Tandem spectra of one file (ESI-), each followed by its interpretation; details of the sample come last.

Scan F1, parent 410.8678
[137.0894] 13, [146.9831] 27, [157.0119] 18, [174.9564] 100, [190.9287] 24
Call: Reads as inorganic or metal-containing ion. It comes off at 1.0 min. CE 25.

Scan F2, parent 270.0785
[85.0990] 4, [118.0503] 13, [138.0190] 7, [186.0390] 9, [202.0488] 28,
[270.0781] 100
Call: Ion formula probably C15H12NO4-. A better scan would help confirm this. It comes off at 1.0 min. CE 25.

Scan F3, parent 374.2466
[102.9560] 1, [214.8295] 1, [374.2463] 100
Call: Ion formula probably C21H32N3O3-. Another ion of the same compound would help confirm this. It comes off at 1.0 min. CE 25.

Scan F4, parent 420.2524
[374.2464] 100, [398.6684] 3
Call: Ion formula probably C22H34N3O5-. A better scan would help confirm this. It comes off at 1.0 min. CE 25.
Peak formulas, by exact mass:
374.2464 C21H32N3O3- (CH2O2 lost)

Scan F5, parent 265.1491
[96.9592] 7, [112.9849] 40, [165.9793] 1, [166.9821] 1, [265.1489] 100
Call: Ion formula probably C12H25O4S-. A better scan would help confirm this. It comes off at 1.0 min. CE 25.

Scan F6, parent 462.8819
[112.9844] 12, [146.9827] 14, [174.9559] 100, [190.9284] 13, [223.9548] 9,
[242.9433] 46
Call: Reads as inorganic or metal-containing ion. It comes off at 1.0 min. CE 25.

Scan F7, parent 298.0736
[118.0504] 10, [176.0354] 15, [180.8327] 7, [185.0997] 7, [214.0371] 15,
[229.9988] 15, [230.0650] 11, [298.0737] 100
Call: Ion formula probably C16H12NO5-. A better scan would help confirm this. It comes off at 1.0 min. CE 25.

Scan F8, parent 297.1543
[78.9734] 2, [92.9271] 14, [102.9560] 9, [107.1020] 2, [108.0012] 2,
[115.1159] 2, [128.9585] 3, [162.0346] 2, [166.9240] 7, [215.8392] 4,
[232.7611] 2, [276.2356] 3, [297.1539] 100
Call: Reads as inorganic or metal-containing ion. A better scan would help confirm this. It comes off at 1.1 min. CE 25.

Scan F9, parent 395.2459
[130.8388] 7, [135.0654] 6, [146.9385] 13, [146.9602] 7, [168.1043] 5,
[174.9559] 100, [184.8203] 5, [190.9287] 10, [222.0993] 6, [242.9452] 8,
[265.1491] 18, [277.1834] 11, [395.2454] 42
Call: Ion formula probably C22H35O6-. Much of the strong signal is not assigned to this ion. The spectrum may be mixed. It comes off at 1.1 min. CE 25.

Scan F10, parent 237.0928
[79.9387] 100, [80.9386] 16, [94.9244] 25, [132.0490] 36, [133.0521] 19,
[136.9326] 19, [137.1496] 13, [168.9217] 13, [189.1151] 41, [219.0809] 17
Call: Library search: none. Formula: undetermined. The spectrum may be mixed. It comes off at 1.1 min. CE 25.

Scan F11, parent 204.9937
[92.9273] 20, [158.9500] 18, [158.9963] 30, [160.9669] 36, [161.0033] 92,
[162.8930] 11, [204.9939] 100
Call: Probably not a sample metabolite as such: iron adduct ion, FeC7H10O2Na-. It comes off at 1.1 min. CE 25.

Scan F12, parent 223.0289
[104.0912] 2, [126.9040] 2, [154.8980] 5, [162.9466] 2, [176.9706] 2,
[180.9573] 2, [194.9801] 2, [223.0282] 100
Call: Reads as inorganic or metal-containing ion. It comes off at 1.1 min. CE 25.

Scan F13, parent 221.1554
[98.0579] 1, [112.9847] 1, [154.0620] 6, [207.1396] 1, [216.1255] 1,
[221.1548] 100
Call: Ion formula probably C14H21O2-. A better scan would help confirm this. It comes off at 1.1 min. CE 25.

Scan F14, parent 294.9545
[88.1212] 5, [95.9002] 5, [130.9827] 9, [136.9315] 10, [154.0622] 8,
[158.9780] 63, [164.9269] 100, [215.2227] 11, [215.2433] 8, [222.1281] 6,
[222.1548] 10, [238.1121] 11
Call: Reads as inorganic or metal-containing ion. The spectrum may be mixed. It comes off at 1.1 min. CE 25.

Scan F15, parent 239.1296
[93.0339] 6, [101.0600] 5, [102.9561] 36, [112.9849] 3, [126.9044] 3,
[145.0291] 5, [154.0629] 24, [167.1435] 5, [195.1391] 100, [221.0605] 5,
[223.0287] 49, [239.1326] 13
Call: Ion formula probably C13H19O4-. This spectrum alone may not be enough to confirm it. The spectrum may be mixed. It comes off at 1.1 min. CE 25.

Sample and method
Organism: Homo sapiens
Acquired on: ABI Sciex 6600 TripleTOF
Sample: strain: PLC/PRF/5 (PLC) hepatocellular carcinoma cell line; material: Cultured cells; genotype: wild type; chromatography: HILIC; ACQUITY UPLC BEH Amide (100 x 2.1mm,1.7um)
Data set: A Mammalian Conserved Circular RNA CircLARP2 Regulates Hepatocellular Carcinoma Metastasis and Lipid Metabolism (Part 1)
